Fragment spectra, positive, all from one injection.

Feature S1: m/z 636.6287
strong (>30%): 228.9653 264.2689 [C18H34N+] 354.3364 [C22H44NO2+] 380.3524 [C24H46NO2+] 618.6176 [C41H80NO2+ (H2O lost)]
medium (5-30%): 202.0892 250.2539 278.2830 588.6121 600.6093 [C41H78NO+ (2 H2O lost)]
Interpretation: Tentatively the lipid Cer 41:1;O2 (C41H81NO3, [M+H]+). This scan alone may not settle the call. Retention 9.1 min. Energy setting: 23.

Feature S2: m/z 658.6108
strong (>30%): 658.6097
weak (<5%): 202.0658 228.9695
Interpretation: Ion formula probably C41H81NNaO3+. This ion alone may not settle the call. Retention 9.1 min. Energy setting: 23.

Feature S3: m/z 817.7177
strong (>30%): 184.0732 [C5H15NO4P+]
medium (5-30%): 185.0769
weak (<5%): 186.0780 676.6270 817.7126 [precursor]
Interpretation: C47H98N2O6P+; most likely C47H97N2O6P as [M+H]+. No structure assigned. Likely class: Sphingolipids. Retention 9.1 min. Energy setting: 23.

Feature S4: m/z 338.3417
strong (>30%): 338.3417 [precursor]
medium (5-30%): 303.3045 [C22H39+ (H2O + NH3 lost)] 321.3148 [C22H41O+ (NH3 lost)]
weak (<5%): 83.0854 [C6H11+] 97.1011 [C7H13+] 111.1166 [C8H15+] 123.1170 [C9H15+] 142.1232 [C8H16NO+ (C14H28 lost)] 184.1698 [C11H22NO+ (C11H22 lost)] 228.9627
Interpretation: Tentatively the lipid FA 22:1 amide (C22H43NO, [M+H]+). Retention 9.1 min. Energy setting: 23.

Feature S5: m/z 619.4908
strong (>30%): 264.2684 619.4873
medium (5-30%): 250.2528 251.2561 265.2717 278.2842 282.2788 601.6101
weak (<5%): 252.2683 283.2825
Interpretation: Ion formula probably C36H68NaO6+. This ion alone may not settle the call. The spectrum may be mixed. Retention 9.1 min. Energy setting: 23.

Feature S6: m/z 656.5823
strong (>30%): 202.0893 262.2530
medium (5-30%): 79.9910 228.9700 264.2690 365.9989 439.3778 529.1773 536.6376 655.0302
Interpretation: Ion formula probably C39H78NO6+. Retention 9.1 min. Energy setting: 23.

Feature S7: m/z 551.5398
strong (>30%): 71.0855 [C5H11+] 551.5401 [precursor]
medium (5-30%): 85.1012 [C6H13+]
weak (<5%): 99.1167 [C7H15+] 113.1325 [C8H17+] 127.1480 [C9H19+] 228.9607 239.2374 [C16H31O+] 295.2995 [C20H39O+] 495.2658
Interpretation: Ion formula probably C36H71O3+. This ion alone may not settle the call. Retention 9.1 min. Energy setting: 23.

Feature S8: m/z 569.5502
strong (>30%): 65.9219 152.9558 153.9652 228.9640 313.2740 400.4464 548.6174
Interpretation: Ion formula probably C36H73O4+. Much of the strong signal is not assigned to this ion. Retention 9.1 min. Energy setting: 23.

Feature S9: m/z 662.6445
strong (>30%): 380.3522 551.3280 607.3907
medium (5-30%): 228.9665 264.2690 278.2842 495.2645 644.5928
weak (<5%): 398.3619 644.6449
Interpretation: Ion formula probably C43H84NO3+. Much of the strong signal is not assigned to this ion. Retention 9.1 min. Energy setting: 23.

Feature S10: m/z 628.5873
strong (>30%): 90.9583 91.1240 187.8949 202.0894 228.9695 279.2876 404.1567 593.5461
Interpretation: The ion is C38H78NO5+. This scan alone may not settle the call. Much of the strong signal is not assigned to this ion. Retention 9.1 min. Energy setting: 23.

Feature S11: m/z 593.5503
strong (>30%): 593.5493 [precursor]
weak (<5%): 71.0855 [C5H11+] 81.0699 [C6H9+] 83.0856 [C6H11+] 95.0856 [C7H11+] 97.1011 [C7H13+] 109.1010 [C8H13+] 253.2527 [C17H33O+] 267.2679 [C18H35O+] 327.3371
Interpretation: Ion formula probably C38H73O4+. Retention 9.1 min. Energy setting: 23.

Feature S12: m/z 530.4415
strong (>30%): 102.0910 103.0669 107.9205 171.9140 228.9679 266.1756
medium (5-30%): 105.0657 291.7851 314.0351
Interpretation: Ion formula probably C30H60NO6+. This scan alone may not settle the call. Much of the strong signal is not assigned to this ion. Retention 9.1 min. Energy setting: 23.

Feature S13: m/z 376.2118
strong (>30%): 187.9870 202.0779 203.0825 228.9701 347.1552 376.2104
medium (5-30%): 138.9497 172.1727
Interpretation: Ion formula probably C21H30NO5+. This scan alone may not settle the call. Much of the strong signal is not assigned to this ion. Retention 9.2 min. Energy setting: 23.

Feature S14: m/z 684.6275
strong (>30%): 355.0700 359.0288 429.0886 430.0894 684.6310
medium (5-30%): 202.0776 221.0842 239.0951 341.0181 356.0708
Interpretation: Likely siloxane background ion. The spectrum may be mixed. Retention 9.2 min. Energy setting: 23.

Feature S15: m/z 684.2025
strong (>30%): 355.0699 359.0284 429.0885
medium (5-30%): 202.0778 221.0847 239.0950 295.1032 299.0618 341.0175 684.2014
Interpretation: Likely siloxane background ion. The spectrum may be mixed. Retention 9.2 min. Energy setting: 23.

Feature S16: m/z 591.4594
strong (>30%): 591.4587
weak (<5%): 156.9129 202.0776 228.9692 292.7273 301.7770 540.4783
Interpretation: Ion formula probably C34H64NaO6+. This scan alone may not settle the call. Retention 9.2 min. Energy setting: 23.

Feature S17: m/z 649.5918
strong (>30%): 649.5921 [precursor]
medium (5-30%): 367.3366 [C27H43+]
weak (<5%): 175.1486 [C13H19+] 201.1641 [C15H21+] 203.1796 [C15H23+] 228.9683 257.2268 [C19H29+] 485.4343 [C33H57O2+ (C12H20 lost)] 513.4688 567.5148 [C39H67O2+ (C6H10 lost)]
Interpretation: [M+H]+ of C45H76O2; a weak lead is SE 27:2/18:1, CCCCCCCCC=CCCCCCCCC(=O)OC1CCC2(C)C(=CCC3C2CCC2(C)C(C(C)CCC=C(C)C)CCC32)C1 or something close to it. Retention 9.2 min. Energy setting: 23.
Chance of each structure for C45H76O2 [M+H]+: SE 27:2/18:1, CCCCCCCCC=CCCCCCCCC(=O)OC1CCC2(C)C(=CCC3C2CCC2(C)C(C(C)CCC=C(C)C)CCC32)C1 (0.18); CCCCCCCCC=CCCCCCCCC(=O)OC1CCC2(C)C(=CC=C3C2CCC2(C)C3CCC2C(C)CCCC(C)C)C1 (0.07); CCCCCC=CCC=CCCCCCCCC(=O)OC1CCC2(C)C(CC=C3C2CCC2(C)C3CCC2C(C)CCCC(C)C)C1 (0.06); CCCCCCCCC=CCCCCCCCC(=O)OC1CCC2(C)C(=CCC3C2CCC2(C)C(C(C)C=CCC(C)C)CCC32)C1 (0.05); none of these (0.64)

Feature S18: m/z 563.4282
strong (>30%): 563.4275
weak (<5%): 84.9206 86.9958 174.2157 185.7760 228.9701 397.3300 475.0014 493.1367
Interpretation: Ion formula probably C32H60NaO6+. This scan alone may not settle the call. Retention 9.2 min. Energy setting: 23.

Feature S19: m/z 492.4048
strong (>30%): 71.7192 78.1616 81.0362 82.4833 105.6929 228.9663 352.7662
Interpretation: Ion formula probably C30H54NO4+. This scan alone may not settle the call. Much of the strong signal is not assigned to this ion. Retention 9.2 min. Energy setting: 23.

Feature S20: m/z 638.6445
strong (>30%): 620.6330 [C41H82NO2+ (H2O lost)]
medium (5-30%): 284.2946 [C18H38NO+] 638.6445 [precursor]
weak (<5%): 266.2842 298.3105 302.3054 [C18H40NO2+] 316.3213 354.3722 602.6225 [C41H80NO+ (2 H2O lost)] 621.6362
Interpretation: Likely the lipid Cer 41:0;O2 (C41H83NO3, [M+H]+). Retention 9.2 min. Energy setting: 23.

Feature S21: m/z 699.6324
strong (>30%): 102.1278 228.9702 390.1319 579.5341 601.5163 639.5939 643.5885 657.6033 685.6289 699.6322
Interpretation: Likely inorganic or metal-containing ion. Retention 9.2 min. Energy setting: 23.

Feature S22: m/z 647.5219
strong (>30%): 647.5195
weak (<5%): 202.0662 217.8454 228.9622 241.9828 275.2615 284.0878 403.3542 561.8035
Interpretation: The ion is C38H72NaO6+. This ion alone may not settle the call. Retention 9.2 min. Energy setting: 23.

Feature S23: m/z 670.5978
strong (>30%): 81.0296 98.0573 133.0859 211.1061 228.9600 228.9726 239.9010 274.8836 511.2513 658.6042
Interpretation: The ion is C40H80NO6+. This scan alone may not settle the call. Much of the strong signal is not assigned to this ion. Retention 9.3 min. Energy setting: 23.

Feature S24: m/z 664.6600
strong (>30%): 646.6489 [C43H84NO2+ (H2O lost)]
medium (5-30%): 298.3104 [C19H40NO+] 316.3210 [C19H42NO2+] 496.2693 552.3311 608.3940 664.6589 [precursor]
weak (<5%): 280.2992 551.3275 628.6382 [C43H82NO+ (2 H2O lost)]
Interpretation: Tentatively the lipid Cer 43:1;O2 (C43H85NO3, [M+H]+). Retention 9.3 min. Energy setting: 23.

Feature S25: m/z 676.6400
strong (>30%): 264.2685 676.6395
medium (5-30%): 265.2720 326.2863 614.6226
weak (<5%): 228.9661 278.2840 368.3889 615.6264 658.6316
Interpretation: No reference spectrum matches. Ranked ion formulas (unconfirmed): C47H82NO+ (47% of fragment height). If right, neutral C47H81NO, [M+H]+. Retention 9.3 min. Energy setting: 23.

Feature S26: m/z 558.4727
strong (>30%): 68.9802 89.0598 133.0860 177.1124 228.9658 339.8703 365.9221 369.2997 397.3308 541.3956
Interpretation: Ion formula probably C32H64NO6+. Retention 9.3 min. Energy setting: 23.

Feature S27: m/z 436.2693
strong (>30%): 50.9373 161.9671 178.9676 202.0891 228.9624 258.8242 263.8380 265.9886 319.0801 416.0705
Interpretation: Ion formula probably C24H38NO6+. This scan alone may not settle the call. Much of the strong signal is not assigned to this ion. Retention 9.3 min. Energy setting: 23.

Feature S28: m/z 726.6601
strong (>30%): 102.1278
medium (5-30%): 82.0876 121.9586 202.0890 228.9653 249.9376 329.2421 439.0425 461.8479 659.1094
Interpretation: Ion formula probably C44H88NO6+. Retention 9.3 min. Energy setting: 23.

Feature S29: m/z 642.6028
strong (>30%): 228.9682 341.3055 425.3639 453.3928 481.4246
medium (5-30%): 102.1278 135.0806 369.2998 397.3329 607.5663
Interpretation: The ion is C39H80NO5+. Much of the strong signal is not assigned to this ion. Retention 9.3 min. Energy setting: 23.

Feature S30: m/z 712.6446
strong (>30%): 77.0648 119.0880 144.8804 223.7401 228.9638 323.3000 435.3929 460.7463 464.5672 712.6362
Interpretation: Ion formula probably C43H86NO6+. This scan alone may not settle the call. Much of the strong signal is not assigned to this ion. Retention 9.4 min. Energy setting: 23.

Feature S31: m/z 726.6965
strong (>30%): 102.1276 [C6H16N+]
medium (5-30%): 90.0288 118.8714 131.8502 228.9704 371.6754 461.2574
Interpretation: Likely the lipid Cer 45:0;O4 (C45H91NO5, [M+H]+). This scan alone may not settle the call. Retention 9.4 min. Energy setting: 23.

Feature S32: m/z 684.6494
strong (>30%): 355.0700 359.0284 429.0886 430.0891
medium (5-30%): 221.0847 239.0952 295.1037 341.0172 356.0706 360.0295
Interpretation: Ion formula probably C42H86NO5+. The call may need more than this one scan. Much of the strong signal is not assigned to this ion. The spectrum may be mixed. Retention 9.4 min. Energy setting: 23.

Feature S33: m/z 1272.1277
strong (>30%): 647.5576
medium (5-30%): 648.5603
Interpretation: Ion formula probably C78H152NaO10+. Much of the strong signal is not assigned to this ion. Retention 9.4 min. Energy setting: 23.

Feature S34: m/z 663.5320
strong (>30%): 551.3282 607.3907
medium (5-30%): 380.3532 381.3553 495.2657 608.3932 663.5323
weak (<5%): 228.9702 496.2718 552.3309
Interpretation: The ion is C39H76KO5+. This ion alone may not settle the call. Much of the strong signal is not assigned to this ion. Retention 9.4 min. Energy setting: 23.

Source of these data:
Organism: Homo sapiens
Acquired on: Thermo Orbitrap Exploris 240
Sample metadata: strain: HFF-hTERT fibroblasts; material: cultured fibroblast cells; treatment: mock infection; time: 24 hours post infection; infection status: Uninfected
Dataset: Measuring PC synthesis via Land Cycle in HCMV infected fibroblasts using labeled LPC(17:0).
